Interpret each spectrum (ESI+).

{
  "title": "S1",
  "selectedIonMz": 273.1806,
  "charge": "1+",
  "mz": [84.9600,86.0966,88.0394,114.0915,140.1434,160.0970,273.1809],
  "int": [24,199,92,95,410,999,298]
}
Best ion formula, uncertain: C13H25N2O4+. Likely class: Carboxylic acids and derivatives. It comes off at 1.2 min.
Fragment ions: 86.0966 = C5H12N+; 88.0394 = C3H6NO2+; 114.0915 = C6H12NO+; 140.1434 = C9H18N+; 160.0970 = C7H14NO3+; 273.1809 = C13H25N2O4+ (precursor)

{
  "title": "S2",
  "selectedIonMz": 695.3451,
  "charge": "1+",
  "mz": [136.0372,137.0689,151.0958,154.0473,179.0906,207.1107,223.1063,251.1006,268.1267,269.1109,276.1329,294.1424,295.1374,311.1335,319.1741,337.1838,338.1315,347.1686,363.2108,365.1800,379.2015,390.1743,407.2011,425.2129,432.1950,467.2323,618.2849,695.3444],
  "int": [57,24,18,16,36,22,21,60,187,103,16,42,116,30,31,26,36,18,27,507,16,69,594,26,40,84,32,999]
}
Ion C27H48N10NaO10+, likely [M+Na]+ of C27H48N10O10; structure open. This ion alone may not settle the call. It comes off at 1.3 min.
Fragment ions: 137.0689 = C5H10N2NaO+; 618.2849 = C26H41N7NaO9+ loss of CH7N3O; 695.3444 = C27H48N10NaO10+ (precursor)

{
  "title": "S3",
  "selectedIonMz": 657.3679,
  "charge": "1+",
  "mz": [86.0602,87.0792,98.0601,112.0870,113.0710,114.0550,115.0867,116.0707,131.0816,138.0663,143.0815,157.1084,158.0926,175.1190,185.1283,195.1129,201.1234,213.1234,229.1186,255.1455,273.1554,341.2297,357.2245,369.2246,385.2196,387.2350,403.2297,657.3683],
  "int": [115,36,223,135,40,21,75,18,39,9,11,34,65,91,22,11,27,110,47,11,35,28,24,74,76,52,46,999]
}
Best ion formula, uncertain: C27H49N10O9+. It comes off at 1.3 min.
Fragment ions: 86.0602 = C4H8NO+; 98.0601 = C5H8NO+; 112.0870 = C5H10N3+; 113.0710 = C5H9N2O+; 114.0550 = C5H8NO2+; 115.0867 = C5H11N2O+; 116.0707 = C5H10NO2+; 131.0816 = C5H11N2O2+; 138.0663 = C6H8N3O+; 143.0815 = C6H11N2O2+; 157.1084 = C6H13N4O+; 158.0926 = C6H12N3O2+; 175.1190 = C6H15N4O2+; 185.1283 = C9H17N2O2+; 195.1129 = C10H15N2O2+; 201.1234 = C9H17N2O3+; 213.1234 = C10H17N2O3+; 273.1554 = C11H21N4O4+; 657.3683 = C27H49N10O9+ (precursor)

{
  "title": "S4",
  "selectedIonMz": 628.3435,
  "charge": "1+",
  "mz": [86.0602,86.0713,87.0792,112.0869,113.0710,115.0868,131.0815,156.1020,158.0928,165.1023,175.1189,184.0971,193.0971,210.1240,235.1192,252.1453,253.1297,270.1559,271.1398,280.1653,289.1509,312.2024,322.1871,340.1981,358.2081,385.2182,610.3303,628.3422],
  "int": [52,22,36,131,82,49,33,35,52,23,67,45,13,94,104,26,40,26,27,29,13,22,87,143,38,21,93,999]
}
By mass alone: 131.0815 C5H11N2O2+, 115.0868 C5H11N2O+, 113.0710 C5H9N2O+, 86.0602 C4H8NO+. Formula candidates: C30H50N3O11+, score 0.11. It comes off at 1.2 min.

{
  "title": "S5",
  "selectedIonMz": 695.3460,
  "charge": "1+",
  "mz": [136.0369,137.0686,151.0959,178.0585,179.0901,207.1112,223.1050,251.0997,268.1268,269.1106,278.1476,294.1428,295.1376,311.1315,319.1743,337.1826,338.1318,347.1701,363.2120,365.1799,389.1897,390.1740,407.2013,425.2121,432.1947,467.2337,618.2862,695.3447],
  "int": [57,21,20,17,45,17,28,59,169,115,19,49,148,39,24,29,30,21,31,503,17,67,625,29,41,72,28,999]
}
Ion C27H48N10NaO10+, likely [M+Na]+ of C27H48N10O10; structure open. This ion alone may not settle the call. It comes off at 1.3 min.
Fragment ions: 179.0901 = C6H12N4NaO+; 618.2862 = C26H41N7NaO9+ loss of CH7N3O; 695.3447 = C27H48N10NaO10+ (precursor)

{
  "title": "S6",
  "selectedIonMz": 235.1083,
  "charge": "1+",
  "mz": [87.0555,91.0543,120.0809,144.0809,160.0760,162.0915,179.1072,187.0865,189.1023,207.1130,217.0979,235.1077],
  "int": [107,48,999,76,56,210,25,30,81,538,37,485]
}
Tentatively CYCLO(-PHE-SER), O=C1NC(Cc2ccccc2)C(=O)NC1CO or a related isomer (C12H14N2O3, [M+H]+). Likely class: Carboxylic acids and derivatives. It comes off at 1.3 min.
Fragment ions: 87.0555 = C3H7N2O+; 91.0543 = C7H7+; 120.0809 = C8H10N+; 144.0809 = C10H10N+ loss of C2H5NO3; 160.0760 = C10H10NO+ loss of C2H5NO2; 162.0915 = C10H12NO+ loss of C2H3NO2; 189.1023 = C11H13N2O+ loss of CH2O2; 207.1130 = C11H15N2O2+ loss of CO; 235.1077 = C12H15N2O3+ (precursor)
Ranked candidates: CYCLO(-PHE-SER), O=C1NC(Cc2ccccc2)C(=O)NC1CO as [M+H]+ (0.62); Ser-phe, NC(CO)C(=O)NC(Cc1ccccc1)C(=O)O as [M+H-H2O]+ (0.06); none of these (0.32)

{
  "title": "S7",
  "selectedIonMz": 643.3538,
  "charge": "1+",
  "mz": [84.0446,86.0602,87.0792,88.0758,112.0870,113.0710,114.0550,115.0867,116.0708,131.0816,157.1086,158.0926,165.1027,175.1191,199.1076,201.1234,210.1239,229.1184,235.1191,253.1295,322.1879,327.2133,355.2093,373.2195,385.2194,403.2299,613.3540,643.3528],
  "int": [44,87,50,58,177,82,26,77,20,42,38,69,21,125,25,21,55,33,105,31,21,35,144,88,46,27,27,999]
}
By mass alone: 131.0816 C5H11N2O2+, 116.0708 C5H10NO2+, 115.0867 C5H11N2O+, 114.0550 C5H8NO2+, 113.0710 C5H9N2O+, 88.0758 C4H10NO+, 86.0602 C4H8NO+, 84.0446 C4H6NO+. It comes off at 1.3 min.

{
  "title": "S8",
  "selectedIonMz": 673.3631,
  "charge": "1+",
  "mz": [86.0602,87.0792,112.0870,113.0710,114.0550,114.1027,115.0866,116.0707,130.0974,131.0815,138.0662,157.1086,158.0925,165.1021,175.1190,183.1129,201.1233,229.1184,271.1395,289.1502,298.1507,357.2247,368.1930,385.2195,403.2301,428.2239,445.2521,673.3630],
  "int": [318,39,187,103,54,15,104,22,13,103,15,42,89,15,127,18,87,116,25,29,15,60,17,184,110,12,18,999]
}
Ion C27H49N10O10+, likely [M+H]+ of C27H48N10O10; structure open. It comes off at 1.3 min.
Fragment ions: 86.0602 = C4H8NO+; 112.0870 = C5H10N3+; 113.0710 = C5H9N2O+; 114.0550 = C5H8NO2+; 114.1027 = C5H12N3+; 115.0866 = C5H11N2O+; 116.0707 = C5H10NO2+; 130.0974 = C5H12N3O+; 131.0815 = C5H11N2O2+; 138.0662 = C6H8N3O+; 157.1086 = C6H13N4O+; 158.0925 = C6H12N3O2+; 165.1021 = C9H13N2O+; 175.1190 = C6H15N4O2+; 183.1129 = C9H15N2O2+; 201.1233 = C9H17N2O3+; 289.1502 = C11H21N4O5+; 673.3630 = C27H49N10O10+ (precursor)
Ranked candidates for C27H48N10O10 [M+H]+: Salinichelin C, CCC(=O)NC(CCCN(O)C(C)=O)C(=O)NC(CCCN=C(N)N)C(=O)N(O)CCCC1NC(=O)C(CCCN(O)C=O)NC1=O (0.23); CCCC(=O)NC(CCCN(O)C=O)C(=O)NC(CCCNC(=N)N)C(=O)N(O)CCCC1NC(=O)C(CCCN(O)C=O)NC1=O (in silico) (0.04); none of these (0.73)

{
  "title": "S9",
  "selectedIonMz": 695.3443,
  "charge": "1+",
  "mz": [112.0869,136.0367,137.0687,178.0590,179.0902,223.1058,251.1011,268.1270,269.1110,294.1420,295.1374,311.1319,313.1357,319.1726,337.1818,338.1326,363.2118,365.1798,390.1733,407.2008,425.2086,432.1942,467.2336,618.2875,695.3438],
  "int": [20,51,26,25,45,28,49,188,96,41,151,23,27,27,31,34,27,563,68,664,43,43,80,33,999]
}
Ion C27H48N10NaO10+, likely [M+Na]+ of C27H48N10O10; structure open. This ion alone may not settle the call. It comes off at 1.1 min.
Fragment ions: 179.0902 = C6H12N4NaO+; 618.2875 = C26H41N7NaO9+ loss of CH7N3O; 695.3438 = C27H48N10NaO10+ (precursor)

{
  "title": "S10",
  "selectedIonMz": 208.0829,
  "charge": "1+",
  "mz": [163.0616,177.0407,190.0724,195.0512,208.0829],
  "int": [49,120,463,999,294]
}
Ion C8H10N5O2+, likely [M+H]+ of C8H9N5O2; structure open. Some main peaks are unassigned, so the spectrum may be mixed. It comes off at 1.2 min.

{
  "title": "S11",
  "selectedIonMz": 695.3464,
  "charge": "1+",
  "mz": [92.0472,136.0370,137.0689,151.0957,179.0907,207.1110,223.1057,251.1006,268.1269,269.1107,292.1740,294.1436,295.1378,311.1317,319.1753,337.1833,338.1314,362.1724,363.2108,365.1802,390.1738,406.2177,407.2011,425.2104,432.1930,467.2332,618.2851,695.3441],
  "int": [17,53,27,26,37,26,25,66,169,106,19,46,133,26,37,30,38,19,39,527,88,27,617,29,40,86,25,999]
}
Ion C27H48N10NaO10+, likely [M+Na]+ of C27H48N10O10; structure open. This ion alone may not settle the call. It comes off at 1.2 min.
Fragment ions: 137.0689 = C5H10N2NaO+; 618.2851 = C26H41N7NaO9+ loss of CH7N3O; 695.3441 = C27H48N10NaO10+ (precursor)

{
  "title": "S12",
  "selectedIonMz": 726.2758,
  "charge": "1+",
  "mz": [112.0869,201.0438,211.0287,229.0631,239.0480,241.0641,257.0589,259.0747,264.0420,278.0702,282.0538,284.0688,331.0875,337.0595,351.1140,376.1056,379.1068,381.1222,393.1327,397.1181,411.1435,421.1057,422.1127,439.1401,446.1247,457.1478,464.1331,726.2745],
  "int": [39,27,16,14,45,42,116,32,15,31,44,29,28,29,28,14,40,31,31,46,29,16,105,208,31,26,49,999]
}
Unknown. It comes off at 1.3 min.

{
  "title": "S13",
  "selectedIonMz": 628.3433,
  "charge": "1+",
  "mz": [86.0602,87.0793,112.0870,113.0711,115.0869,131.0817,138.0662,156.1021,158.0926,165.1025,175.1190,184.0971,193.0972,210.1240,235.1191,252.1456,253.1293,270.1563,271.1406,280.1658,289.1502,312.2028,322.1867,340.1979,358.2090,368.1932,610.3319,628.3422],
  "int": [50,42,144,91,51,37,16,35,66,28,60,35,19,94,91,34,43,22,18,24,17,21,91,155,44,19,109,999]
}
Precursor loses H2O to 610.3319. By mass alone: 131.0817 C5H11N2O2+, 115.0869 C5H11N2O+, 113.0711 C5H9N2O+, 86.0602 C4H8NO+. Formula candidates: C30H50N3O11+, score 0.12. It comes off at 1.3 min.

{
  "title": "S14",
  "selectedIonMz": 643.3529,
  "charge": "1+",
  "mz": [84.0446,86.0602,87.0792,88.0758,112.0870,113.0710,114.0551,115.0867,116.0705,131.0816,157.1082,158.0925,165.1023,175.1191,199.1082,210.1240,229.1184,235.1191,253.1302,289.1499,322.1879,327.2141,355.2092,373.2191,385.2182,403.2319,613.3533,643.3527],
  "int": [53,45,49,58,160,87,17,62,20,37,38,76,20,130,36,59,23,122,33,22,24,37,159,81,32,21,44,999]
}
By mass alone: 157.1082 C6H13N4O+, 131.0816 C5H11N2O2+, 116.0705 C5H10NO2+, 115.0867 C5H11N2O+, 114.0551 C5H8NO2+, 113.0710 C5H9N2O+, 88.0758 C4H10NO+, 86.0602 C4H8NO+, 84.0446 C4H6NO+. It comes off at 1.2 min.

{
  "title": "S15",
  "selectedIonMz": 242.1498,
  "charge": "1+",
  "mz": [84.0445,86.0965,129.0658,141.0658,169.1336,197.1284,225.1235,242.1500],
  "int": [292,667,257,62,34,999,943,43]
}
Tentatively CC(C)CC1NC(=O)C(CCC(N)=O)NC1=O or a related isomer (C11H19N3O3, [M+H]+). Likely class: Carboxylic acids and derivatives. It comes off at 1.2 min.
Fragment ions: 84.0445 = C4H6NO+; 86.0965 = C5H12N+; 129.0658 = C5H9N2O2+; 141.0658 = C6H9N2O2+; 197.1284 = C10H17N2O2+ loss of CH3NO; 225.1235 = C11H17N2O3+ loss of NH3; 242.1500 = C11H20N3O3+ (precursor)
Ranked candidates for C11H19N3O3 [M+H]+: CC(C)CC1NC(=O)C(CCC(N)=O)NC1=O (0.64); 3-(5-butan-2-yl-3,6-dioxopiperazin-2-yl)propanamide, CCC(C)C1NC(=O)C(CCC(N)=O)NC1=O (in silico) (0.03); none of these (0.33)

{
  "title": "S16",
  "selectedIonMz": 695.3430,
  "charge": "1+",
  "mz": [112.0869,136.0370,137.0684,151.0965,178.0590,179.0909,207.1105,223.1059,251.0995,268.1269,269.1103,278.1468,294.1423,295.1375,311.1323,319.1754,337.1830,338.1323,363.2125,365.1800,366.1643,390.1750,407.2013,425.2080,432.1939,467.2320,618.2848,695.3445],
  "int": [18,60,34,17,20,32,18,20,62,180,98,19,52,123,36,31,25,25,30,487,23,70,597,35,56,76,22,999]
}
Ion C27H48N10NaO10+, likely [M+Na]+ of C27H48N10O10; structure open. This ion alone may not settle the call. It comes off at 1.2 min.
Fragment ions: 137.0684 = C5H10N2NaO+; 695.3445 = C27H48N10NaO10+ (precursor)

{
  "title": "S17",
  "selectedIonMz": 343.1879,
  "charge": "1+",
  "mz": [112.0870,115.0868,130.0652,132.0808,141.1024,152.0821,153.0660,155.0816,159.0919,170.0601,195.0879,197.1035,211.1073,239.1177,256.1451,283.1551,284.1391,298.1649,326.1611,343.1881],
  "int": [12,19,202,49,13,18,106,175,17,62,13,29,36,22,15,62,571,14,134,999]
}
Tentatively NC(N)=NCCCC1NC(=O)C(Cc2c[nH]c3ccccc23)NC1=O or a related isomer (C17H22N6O2, [M+H]+). Likely class: Indoles and derivatives. It comes off at 1.2 min.
Fragment ions: 130.0652 = C9H8N+; 132.0808 = C9H10N+; 153.0660 = C7H9N2O2+; 155.0816 = C7H11N2O2+; 170.0601 = C11H8NO+; 197.1035 = C8H13N4O2+; 283.1551 = C16H19N4O+ loss of CH4N2O; 284.1391 = C16H18N3O2+ loss of CH5N3; 326.1611 = C17H20N5O2+ loss of NH3; 343.1881 = C17H23N6O2+ (precursor)
Ranked candidates for C17H22N6O2 [M+H]+: NC(N)=NCCCC1NC(=O)C(Cc2c[nH]c3ccccc23)NC1=O (0.55); none of these (0.45)

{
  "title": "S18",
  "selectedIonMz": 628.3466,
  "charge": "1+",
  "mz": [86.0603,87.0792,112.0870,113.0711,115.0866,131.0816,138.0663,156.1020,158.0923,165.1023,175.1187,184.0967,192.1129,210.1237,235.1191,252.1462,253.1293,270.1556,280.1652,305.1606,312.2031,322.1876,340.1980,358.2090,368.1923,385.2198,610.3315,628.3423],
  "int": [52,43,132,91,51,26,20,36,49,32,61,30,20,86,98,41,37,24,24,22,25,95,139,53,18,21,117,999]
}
By mass alone: 158.0923 C6H12N3O2+, 131.0816 C5H11N2O2+, 115.0866 C5H11N2O+, 113.0711 C5H9N2O+, 86.0603 C4H8NO+. It comes off at 1.2 min.

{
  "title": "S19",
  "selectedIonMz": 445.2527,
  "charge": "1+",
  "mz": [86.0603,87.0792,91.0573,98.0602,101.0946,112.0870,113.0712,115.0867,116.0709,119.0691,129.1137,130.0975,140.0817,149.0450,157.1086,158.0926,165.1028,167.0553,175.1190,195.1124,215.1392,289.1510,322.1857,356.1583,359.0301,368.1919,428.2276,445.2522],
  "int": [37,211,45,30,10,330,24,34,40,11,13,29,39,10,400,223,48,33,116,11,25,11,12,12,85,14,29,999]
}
By mass alone: 140.0817 C6H10N3O+, 116.0709 C5H10NO2+, 115.0867 C5H11N2O+, 113.0712 C5H9N2O+, 86.0603 C4H8NO+. It comes off at 1.2 min.

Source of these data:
Sample origin: Amycolatopsis
Mass spectrometer: Q-Exactive
Preparation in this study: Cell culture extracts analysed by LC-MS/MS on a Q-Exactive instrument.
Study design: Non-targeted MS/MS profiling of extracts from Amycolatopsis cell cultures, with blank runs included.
Material: cell culture extract
Method: Q-Exactive LC-MS/MS
Data set: Amycolatopsis Extracts
Tags: Amycolatopsis, LC-MS/MS, extracts
